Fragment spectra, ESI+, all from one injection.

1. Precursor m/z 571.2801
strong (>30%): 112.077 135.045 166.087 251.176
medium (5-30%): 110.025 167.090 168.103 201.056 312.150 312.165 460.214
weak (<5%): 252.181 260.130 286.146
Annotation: Ion C34H39N2O6+, likely [M+H]+ of C34H38N2O6; structure open. Likely class: Benzodioxoles. It comes off at 652 s.
Possible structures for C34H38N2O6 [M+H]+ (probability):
O=C(C1C(C=Cc2ccc3c(c2)OCO3)C(C=Cc2ccc3c(c2)OCO3)C1C(=O)N1CCCCC1)N1CCCCC1: 18%
O=C(C1C(C=CC=Cc2ccc3c(c2)OCO3)C(c2ccc3c(c2)OCO3)C1C(=O)N1CCCCC1)N1CCCCC1 (in silico): 5%
something else: 77%
Annotated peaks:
110.025 C5H4NO2+
112.077 C6H10NO+
135.045 C8H7O2+
166.087 C9H12NO2+
168.103 C9H14NO2+
201.056 C12H9O3+
251.176 C14H23N2O2+
260.130 C15H18NO3+
286.146 C17H20NO3+
460.214 C28H30NO5+

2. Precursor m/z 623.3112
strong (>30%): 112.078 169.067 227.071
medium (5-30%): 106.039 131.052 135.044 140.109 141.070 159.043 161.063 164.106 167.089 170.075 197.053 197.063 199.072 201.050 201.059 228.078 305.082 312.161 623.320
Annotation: Best ion formula, uncertain: C38H43N2O6+. Likely class: Benzodioxoles. It comes off at 658 s.
Possible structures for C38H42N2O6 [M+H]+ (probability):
O=C(C1C(C=CC=Cc2ccc3c(c2)OCO3)C(C=CC=Cc2ccc3c(c2)OCO3)C1C(=O)N1CCCCC1)N1CCCCC1: 44%
O=C(C1C(C=CCCc2ccc3c(c2)OCO3)C(C=CC=Cc2ccc3c(c2)OCO3)C1C(=O)N1CCCCC1)N1CC=CCC1 (in silico): 4%
something else: 52%
Annotated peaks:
135.044 C8H7O2+
140.109 C8H14NO+
141.070 C11H9+
169.067 C12H9O+
197.063 C13H9O2+
199.072 C8H11N2O4+
227.071 C14H11O3+
305.082 C19H13O4+
312.161 C19H22NO3+
623.320 C38H43N2O6+ (precursor)

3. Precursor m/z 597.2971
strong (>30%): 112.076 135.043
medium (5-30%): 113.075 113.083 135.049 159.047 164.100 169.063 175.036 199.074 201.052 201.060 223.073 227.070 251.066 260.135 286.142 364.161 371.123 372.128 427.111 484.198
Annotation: Best ion formula, uncertain: C36H41N2O6+. Likely class: Benzodioxoles. It comes off at 659 s.
Possible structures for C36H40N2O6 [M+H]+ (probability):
O=C(C1C(C=CC=Cc2ccc3c(c2)OCO3)C(C=Cc2ccc3c(c2)OCO3)C1C(=O)N1CCCCC1)N1CCCCC1: 14%
O=C(C1C=CC(C=Cc2ccc3c(c2)OCO3)C(C=Cc2ccc3c(c2)OCO3)C1C(=O)N1CCCCC1)N1CCCCC1: 5%
O=C(C1C=CC(c2ccc3c(c2)OCO3)C(C=CC=Cc2ccc3c(c2)OCO3)C1C(=O)N1CCCCC1)N1CCCCC1: 3%
something else: 78%
Annotated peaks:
112.076 C6H10NO+
159.047 C10H7O2+
169.063 C7H9N2O3+
175.036 C5H7N2O5+
199.074 C8H11N2O4+
201.052 C7H9N2O5+
223.073 C10H11N2O4+
251.066 C11H11N2O5+
371.123 C19H19N2O6+
372.128 C23H18NO4+
484.198 C33H26NO3+

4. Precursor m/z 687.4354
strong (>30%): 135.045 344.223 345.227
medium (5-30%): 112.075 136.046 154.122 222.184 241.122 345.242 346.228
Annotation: Best ion formula, uncertain: C42H59N2O6+. Likely class: Benzodioxoles. It comes off at 665 s.
Annotated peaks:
112.075 C6H10NO+
135.045 C8H7O2+
241.122 C16H17O2+
344.223 C21H30NO3+

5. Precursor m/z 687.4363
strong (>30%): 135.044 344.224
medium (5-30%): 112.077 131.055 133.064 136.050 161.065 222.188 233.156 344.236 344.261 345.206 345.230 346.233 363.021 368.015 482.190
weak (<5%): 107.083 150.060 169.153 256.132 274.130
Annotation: Best ion formula, uncertain: C42H59N2O6+. This scan alone may not settle the call. It comes off at 666 s.
Annotated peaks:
107.083 C3H11N2O2+
112.077 C6H10NO+
135.044 C8H7O2+
222.188 C14H24NO+
233.156 C15H21O2+
274.130 C12H20NO6+
344.224 C21H30NO3+
344.261 C22H34NO2+
345.230 C18H33O6+

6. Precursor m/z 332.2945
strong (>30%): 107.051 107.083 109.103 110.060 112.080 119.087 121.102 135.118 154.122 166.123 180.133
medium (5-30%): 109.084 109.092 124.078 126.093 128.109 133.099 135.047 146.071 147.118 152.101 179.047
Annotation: Best ion formula, uncertain: C22H38NO+. It comes off at 670 s.

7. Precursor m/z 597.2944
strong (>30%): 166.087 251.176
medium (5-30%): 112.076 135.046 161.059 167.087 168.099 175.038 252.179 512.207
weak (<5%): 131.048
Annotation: Ion C36H41N2O6+, likely [M+H]+ of C36H40N2O6; structure open. Likely class: Benzodioxoles. It comes off at 673 s.
Possible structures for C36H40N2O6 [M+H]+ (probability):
O=C(C1C(C=CC=Cc2ccc3c(c2)OCO3)C(C=Cc2ccc3c(c2)OCO3)C1C(=O)N1CCCCC1)N1CCCCC1: 30%
something else: 70%
Annotated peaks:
112.076 C6H10NO+
135.046 C8H7O2+
161.059 C10H9O2+
166.087 C9H12NO2+
167.087 C13H11+
251.176 C14H23N2O2+
512.207 C31H30NO6+ (loss of C5H11N)

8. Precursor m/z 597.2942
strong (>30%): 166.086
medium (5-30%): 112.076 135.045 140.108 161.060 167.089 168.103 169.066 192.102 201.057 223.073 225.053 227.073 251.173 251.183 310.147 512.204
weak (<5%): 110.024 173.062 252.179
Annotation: Ion C36H41N2O6+, likely [M+H]+ of C36H40N2O6; structure open. Likely class: Benzodioxoles. It comes off at 674 s.
Possible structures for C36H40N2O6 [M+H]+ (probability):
O=C(C1C(C=CC=Cc2ccc3c(c2)OCO3)C(C=Cc2ccc3c(c2)OCO3)C1C(=O)N1CCCCC1)N1CCCCC1: 30%
something else: 70%
Annotated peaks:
110.024 C5H4NO2+
112.076 C6H10NO+
135.045 C8H7O2+
140.108 C8H14NO+
161.060 C10H9O2+
166.086 C9H12NO2+
168.103 C9H14NO2+
169.066 C12H9O+
173.062 C11H9O2+
192.102 C11H14NO2+
201.057 C12H9O3+
223.073 C10H11N2O4+
225.053 C9H9N2O5+
227.073 C14H11O3+
251.183 C19H23+
310.147 C19H20NO3+

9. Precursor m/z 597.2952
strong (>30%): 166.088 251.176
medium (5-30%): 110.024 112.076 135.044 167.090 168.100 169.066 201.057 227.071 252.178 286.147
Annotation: Ion C36H41N2O6+, likely [M+H]+ of C36H40N2O6; structure open. Likely class: Benzodioxoles. It comes off at 686 s.
Possible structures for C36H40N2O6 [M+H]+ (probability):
O=C(C1C(C=CC=Cc2ccc3c(c2)OCO3)C(C=Cc2ccc3c(c2)OCO3)C1C(=O)N1CCCCC1)N1CCCCC1: 30%
something else: 70%
Annotated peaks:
110.024 C5H4NO2+
112.076 C6H10NO+
135.044 C8H7O2+
166.088 C9H12NO2+
169.066 C12H9O+
201.057 C12H9O3+
227.071 C14H11O3+
251.176 C14H23N2O2+
286.147 C17H20NO3+

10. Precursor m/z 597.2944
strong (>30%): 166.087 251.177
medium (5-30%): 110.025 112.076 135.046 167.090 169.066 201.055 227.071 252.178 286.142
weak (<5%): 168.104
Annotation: Ion C36H41N2O6+, likely [M+H]+ of C36H40N2O6; structure open. Likely class: Benzodioxoles. It comes off at 689 s.
Possible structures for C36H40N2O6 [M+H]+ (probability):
O=C(C1C(C=CC=Cc2ccc3c(c2)OCO3)C(C=Cc2ccc3c(c2)OCO3)C1C(=O)N1CCCCC1)N1CCCCC1: 30%
something else: 70%
Annotated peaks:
110.025 C5H4NO2+
112.076 C6H10NO+
135.046 C8H7O2+
166.087 C9H12NO2+
168.104 C9H14NO2+
169.066 C12H9O+
201.055 C12H9O3+
227.071 C14H11O3+
251.177 C14H23N2O2+

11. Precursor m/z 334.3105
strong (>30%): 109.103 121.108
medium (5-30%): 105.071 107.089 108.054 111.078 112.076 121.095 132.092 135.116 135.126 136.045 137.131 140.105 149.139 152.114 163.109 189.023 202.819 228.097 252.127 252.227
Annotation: Low-mass fragments fit 109.103 C8H13+, 105.071 C8H9+. No confident formula. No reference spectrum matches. It comes off at 690 s.

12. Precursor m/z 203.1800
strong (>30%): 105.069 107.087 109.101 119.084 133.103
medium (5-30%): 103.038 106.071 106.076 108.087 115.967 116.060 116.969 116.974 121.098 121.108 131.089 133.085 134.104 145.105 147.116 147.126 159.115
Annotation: Ion formula C15H23+; adduct and structure open. This scan alone may not settle the call. It comes off at 703 s.
Annotated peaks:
105.069 C8H9+ (loss of C7H14)
107.087 C8H11+ (loss of C7H12)
109.101 C8H13+ (loss of C7H10)
133.103 C10H13+ (loss of C5H10)

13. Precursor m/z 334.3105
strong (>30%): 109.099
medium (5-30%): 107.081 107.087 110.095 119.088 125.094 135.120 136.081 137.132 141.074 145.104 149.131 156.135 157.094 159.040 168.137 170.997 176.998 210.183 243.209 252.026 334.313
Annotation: Low-mass fragments fit 107.087 C8H11+, 107.081 C3H11N2O2+. No confident formula. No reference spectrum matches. It comes off at 703 s.

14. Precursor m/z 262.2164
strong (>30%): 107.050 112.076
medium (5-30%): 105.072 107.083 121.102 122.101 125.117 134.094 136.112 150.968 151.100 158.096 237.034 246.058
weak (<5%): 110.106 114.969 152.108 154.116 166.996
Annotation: Best ion formula, uncertain: C17H28NO+. It comes off at 707 s.
Annotated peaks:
105.072 C8H9+
107.050 C7H7O+
112.076 C6H10NO+
121.102 C9H13+
136.112 C9H14N+
152.108 C9H14NO+

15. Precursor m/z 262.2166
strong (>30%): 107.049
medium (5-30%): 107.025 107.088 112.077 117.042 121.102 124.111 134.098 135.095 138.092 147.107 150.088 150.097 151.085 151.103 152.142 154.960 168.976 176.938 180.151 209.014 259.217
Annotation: Ion C17H28NO+, likely [M+H]+ of C17H27NO; structure open. It comes off at 707 s.
Annotated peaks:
107.049 C7H7O+
107.088 C8H11+
112.077 C6H10NO+
121.102 C9H13+
134.098 C9H12N+
138.092 C8H12NO+

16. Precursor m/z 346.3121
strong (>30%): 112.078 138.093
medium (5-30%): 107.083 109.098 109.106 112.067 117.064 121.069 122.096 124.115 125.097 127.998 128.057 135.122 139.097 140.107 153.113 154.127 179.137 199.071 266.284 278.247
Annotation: Low-mass fragments fit 138.093 C8H12NO+, 112.078 C6H10NO+. Formula candidates: C23H40NO+, score 0.24. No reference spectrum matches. It comes off at 735 s.

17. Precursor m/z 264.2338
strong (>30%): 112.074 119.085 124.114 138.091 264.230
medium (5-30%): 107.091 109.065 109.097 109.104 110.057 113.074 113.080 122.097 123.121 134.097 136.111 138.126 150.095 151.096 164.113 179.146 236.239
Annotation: Mass differences fit CO to 236.239. Low-mass fragments fit 124.114 C8H14N+. No confident formula. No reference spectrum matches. It comes off at 740 s.

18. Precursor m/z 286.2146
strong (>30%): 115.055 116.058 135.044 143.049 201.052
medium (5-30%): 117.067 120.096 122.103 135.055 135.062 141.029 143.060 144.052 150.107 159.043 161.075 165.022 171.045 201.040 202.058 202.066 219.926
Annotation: Ion formula C17H29NNaO+; adduct and structure open. This ion alone may not settle the call. Some main peaks are unassigned, so the spectrum may be mixed. It comes off at 742 s.

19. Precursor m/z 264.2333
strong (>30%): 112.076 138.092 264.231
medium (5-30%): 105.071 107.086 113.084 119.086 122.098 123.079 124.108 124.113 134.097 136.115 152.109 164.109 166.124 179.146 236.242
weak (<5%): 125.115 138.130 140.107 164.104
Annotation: Tentatively the lipid FA 12:2 amide of piperidine (C17H29NO, [M+H]+). It comes off at 743 s.
Annotated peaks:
105.071 C8H9+
107.086 C8H11+
112.076 C6H10NO+
119.086 C9H11+
122.098 C8H12N+
124.113 C8H14N+
134.097 C9H12N+
138.092 C8H12NO+
138.130 C9H16N+
140.107 C8H14NO+
152.109 C9H14NO+
164.109 C10H14NO+
166.124 C10H16NO+ (loss of C7H14)
264.231 C17H30NO+ (precursor)

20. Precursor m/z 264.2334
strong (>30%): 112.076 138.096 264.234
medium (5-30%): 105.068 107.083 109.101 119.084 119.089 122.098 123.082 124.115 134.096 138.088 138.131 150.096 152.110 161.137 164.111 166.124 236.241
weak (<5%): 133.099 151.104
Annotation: Best ion formula, uncertain: C17H30NO+. This scan alone may not settle the call. It comes off at 744 s.
Annotated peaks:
109.101 C8H13+
112.076 C6H10NO+
122.098 C8H12N+
123.082 C8H11O+
134.096 C9H12N+
166.124 C10H16NO+ (loss of C7H14)
236.241 C16H30N+ (loss of CO)
264.234 C17H30NO+ (precursor)

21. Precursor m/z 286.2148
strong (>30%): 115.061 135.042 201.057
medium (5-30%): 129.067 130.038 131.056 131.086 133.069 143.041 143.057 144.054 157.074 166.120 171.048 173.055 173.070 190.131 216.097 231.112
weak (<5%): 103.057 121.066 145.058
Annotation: Ion formula C17H29NNaO+; adduct and structure open. This ion alone may not settle the call. Some main peaks are unassigned, so the spectrum may be mixed. It comes off at 744 s.

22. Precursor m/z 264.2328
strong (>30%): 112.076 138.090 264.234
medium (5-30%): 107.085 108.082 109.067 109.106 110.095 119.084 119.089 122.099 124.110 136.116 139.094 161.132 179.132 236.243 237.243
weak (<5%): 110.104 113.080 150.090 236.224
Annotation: Best ion formula, uncertain: C17H30NO+. It comes off at 745 s.
Possible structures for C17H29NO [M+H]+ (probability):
Victoxinine, C=C1C2CN(CCO)CC3C2C(C(C)C)CCC13C: 9%
CC(C)C1CCC2=CC(=NO)CCC2(C)C1C(C)C: 3%
something else: 88%
Annotated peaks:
107.085 C8H11+
108.082 C7H10N+
109.067 C7H9O+
112.076 C6H10NO+
264.234 C17H30NO+ (precursor)

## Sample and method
Source: Piper nigrum
Instrument: Xevo G2 Q-Tof
Material: plant fruit
Method: positive ion mode, C18, Xevo G2 Q-TOF
Extract: methanol
Data set: LC-MS/MS data from 337 Medicinal Plants listed in Korean Pharmacopeia
